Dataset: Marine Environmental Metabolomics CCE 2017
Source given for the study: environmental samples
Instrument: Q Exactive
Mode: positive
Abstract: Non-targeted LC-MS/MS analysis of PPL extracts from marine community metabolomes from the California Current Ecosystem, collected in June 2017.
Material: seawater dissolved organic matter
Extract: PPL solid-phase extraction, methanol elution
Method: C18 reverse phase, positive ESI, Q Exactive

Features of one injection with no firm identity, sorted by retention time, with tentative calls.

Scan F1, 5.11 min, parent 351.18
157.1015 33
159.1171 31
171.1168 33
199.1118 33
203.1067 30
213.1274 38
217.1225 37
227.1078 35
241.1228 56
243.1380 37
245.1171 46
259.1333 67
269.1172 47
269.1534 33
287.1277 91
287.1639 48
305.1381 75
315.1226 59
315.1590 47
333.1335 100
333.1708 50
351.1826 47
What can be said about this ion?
Low-mass fragments fit 171.1168 C13H15+, 159.1171 C12H15+, 157.1015 C12H13+.

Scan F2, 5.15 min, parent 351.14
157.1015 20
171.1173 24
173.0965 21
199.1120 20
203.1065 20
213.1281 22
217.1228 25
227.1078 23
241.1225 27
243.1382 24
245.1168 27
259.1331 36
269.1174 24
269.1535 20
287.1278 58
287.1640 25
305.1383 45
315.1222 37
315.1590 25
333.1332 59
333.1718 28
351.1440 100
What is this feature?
Low-mass fragments fit 171.1173 C13H15+, 157.1015 C12H13+.

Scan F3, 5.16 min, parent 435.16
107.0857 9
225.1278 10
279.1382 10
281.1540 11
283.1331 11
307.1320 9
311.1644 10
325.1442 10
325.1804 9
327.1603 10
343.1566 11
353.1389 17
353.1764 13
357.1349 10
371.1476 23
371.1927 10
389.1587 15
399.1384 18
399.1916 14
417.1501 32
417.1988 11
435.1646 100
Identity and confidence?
Likely calcium adduct ion: CaC17H33NO7S+.

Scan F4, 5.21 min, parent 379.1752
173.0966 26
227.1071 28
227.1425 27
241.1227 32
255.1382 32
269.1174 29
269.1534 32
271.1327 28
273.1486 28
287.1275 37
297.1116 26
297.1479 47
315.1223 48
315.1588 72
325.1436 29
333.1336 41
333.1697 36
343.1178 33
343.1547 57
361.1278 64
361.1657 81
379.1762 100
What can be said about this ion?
No confident match or formula.

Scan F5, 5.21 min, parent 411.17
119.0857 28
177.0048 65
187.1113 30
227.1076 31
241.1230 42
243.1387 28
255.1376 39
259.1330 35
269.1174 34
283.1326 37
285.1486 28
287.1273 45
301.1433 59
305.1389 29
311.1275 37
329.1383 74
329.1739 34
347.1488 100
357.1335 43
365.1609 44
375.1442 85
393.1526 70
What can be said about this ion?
Likely calcium adduct ion: CaC16H34NO6Cl+. This scan alone may not settle the call.

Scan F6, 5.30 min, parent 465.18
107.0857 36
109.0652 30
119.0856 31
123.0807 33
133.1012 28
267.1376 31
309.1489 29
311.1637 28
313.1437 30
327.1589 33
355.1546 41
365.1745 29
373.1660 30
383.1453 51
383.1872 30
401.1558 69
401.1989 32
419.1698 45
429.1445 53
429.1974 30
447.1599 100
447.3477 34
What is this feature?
Low-mass fragments fit 133.1012 C10H13+, 123.0807 C8H11O+, 119.0856 C9H11+, 109.0652 C7H9O+, 107.0857 C8H11+.

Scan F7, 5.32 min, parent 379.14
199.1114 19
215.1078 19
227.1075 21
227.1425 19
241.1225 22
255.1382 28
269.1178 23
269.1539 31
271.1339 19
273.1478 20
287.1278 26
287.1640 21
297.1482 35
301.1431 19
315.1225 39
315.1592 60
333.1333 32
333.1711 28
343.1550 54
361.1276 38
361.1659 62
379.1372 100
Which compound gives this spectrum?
No confident match or formula.

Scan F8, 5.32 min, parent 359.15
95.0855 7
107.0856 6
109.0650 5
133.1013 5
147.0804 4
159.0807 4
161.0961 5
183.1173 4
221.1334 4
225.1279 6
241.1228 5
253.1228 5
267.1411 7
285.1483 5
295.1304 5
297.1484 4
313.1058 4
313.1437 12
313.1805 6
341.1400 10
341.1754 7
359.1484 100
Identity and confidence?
Low-mass fragments fit 133.1013 C10H13+, 109.0650 C7H9O+, 107.0856 C8H11+, 95.0855 C7H11+.

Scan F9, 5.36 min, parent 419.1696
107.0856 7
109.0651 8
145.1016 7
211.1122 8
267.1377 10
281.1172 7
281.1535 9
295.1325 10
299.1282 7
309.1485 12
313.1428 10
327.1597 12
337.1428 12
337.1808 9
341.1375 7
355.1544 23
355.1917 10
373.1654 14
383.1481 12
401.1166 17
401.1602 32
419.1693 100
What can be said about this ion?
Low-mass fragments fit 109.0651 C7H9O+, 107.0856 C8H11+.

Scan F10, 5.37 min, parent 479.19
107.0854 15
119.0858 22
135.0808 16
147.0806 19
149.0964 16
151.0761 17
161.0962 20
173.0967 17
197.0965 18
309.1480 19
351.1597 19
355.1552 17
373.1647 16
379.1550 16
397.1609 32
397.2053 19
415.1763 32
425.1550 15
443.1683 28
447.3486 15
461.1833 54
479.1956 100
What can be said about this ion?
Low-mass fragments fit 149.0964 C10H13O+, 135.0808 C9H11O+, 119.0858 C9H11+, 107.0854 C8H11+.

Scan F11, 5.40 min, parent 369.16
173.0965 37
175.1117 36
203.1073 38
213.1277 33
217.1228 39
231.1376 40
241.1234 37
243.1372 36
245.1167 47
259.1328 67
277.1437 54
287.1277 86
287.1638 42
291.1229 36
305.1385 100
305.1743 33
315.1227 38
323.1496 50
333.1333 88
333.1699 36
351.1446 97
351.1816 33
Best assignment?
Likely calcium adduct ion: CaC12H31N3O5S+.

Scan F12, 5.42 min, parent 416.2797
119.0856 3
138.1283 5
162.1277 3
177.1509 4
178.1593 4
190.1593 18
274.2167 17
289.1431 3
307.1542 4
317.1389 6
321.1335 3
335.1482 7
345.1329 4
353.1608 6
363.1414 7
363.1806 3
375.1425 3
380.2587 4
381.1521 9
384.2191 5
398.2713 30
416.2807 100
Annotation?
Low-mass fragments fit 162.1277 C11H16N+, 138.1283 C9H16N+, 119.0856 C9H11+.

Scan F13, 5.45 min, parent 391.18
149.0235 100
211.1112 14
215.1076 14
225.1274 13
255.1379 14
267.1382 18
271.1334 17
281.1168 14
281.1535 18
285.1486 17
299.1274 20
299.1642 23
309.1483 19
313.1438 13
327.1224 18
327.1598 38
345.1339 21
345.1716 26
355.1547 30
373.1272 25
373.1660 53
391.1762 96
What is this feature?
No annotation.

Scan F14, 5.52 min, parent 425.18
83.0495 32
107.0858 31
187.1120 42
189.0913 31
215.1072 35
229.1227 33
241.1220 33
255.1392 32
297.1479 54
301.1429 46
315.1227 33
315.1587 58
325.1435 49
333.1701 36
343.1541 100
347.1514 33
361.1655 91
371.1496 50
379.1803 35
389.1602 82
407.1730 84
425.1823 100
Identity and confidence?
Low-mass fragments fit 107.0858 C8H11+, 83.0495 C5H7O+.

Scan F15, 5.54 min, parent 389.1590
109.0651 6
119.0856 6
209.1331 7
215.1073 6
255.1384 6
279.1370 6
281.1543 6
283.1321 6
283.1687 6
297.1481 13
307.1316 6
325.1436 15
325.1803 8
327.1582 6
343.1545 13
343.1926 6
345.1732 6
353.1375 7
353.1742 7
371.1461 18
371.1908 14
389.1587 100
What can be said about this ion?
Low-mass fragments fit 119.0856 C9H11+, 109.0651 C7H9O+.

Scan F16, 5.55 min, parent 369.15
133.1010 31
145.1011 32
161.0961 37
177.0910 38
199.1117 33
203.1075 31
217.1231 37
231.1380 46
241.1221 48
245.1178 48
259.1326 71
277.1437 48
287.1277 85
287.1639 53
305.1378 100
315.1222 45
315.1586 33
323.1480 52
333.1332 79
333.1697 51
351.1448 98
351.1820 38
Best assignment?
Low-mass fragments fit 133.1010 C10H13+.

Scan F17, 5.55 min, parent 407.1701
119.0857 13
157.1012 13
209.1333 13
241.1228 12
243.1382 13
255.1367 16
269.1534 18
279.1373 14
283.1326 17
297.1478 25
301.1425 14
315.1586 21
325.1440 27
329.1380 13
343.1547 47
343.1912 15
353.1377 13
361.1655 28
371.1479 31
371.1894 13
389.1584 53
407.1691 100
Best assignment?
Low-mass fragments fit 157.1012 C12H13+, 119.0857 C9H11+.

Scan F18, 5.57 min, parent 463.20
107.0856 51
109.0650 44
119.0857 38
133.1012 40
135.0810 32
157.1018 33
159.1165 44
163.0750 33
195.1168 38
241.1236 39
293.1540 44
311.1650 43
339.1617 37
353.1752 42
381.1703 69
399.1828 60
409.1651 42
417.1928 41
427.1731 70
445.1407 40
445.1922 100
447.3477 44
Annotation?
Low-mass fragments fit 159.1165 C12H15+, 157.1018 C12H13+, 135.0810 C9H11O+, 133.1012 C10H13+, 119.0857 C9H11+, 109.0650 C7H9O+, 107.0856 C8H11+.

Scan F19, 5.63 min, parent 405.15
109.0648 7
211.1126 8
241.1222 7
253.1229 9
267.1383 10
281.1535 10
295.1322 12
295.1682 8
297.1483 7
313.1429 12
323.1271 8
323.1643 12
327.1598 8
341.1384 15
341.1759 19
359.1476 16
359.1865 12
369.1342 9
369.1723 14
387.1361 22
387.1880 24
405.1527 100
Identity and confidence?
Reads as metal adduct ion.

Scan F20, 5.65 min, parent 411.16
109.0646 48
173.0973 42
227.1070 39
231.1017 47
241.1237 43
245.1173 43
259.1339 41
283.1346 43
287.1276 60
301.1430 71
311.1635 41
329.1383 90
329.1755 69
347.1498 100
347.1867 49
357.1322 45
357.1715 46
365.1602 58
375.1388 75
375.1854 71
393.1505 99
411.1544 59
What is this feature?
Reads as metal adduct ion.

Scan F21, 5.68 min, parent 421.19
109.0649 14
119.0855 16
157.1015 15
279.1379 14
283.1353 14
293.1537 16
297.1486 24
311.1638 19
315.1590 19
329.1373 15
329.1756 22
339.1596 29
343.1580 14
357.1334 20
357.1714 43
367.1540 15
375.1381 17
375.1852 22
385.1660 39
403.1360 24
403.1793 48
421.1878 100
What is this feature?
Low-mass fragments fit 157.1015 C12H13+, 119.0855 C9H11+, 109.0649 C7H9O+.

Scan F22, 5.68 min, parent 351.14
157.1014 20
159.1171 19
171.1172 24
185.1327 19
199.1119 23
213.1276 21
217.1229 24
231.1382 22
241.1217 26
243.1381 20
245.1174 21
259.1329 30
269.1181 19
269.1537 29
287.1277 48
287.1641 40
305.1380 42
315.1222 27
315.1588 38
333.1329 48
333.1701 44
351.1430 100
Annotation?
Likely calcium adduct ion: CaC18H28O2Cl+.
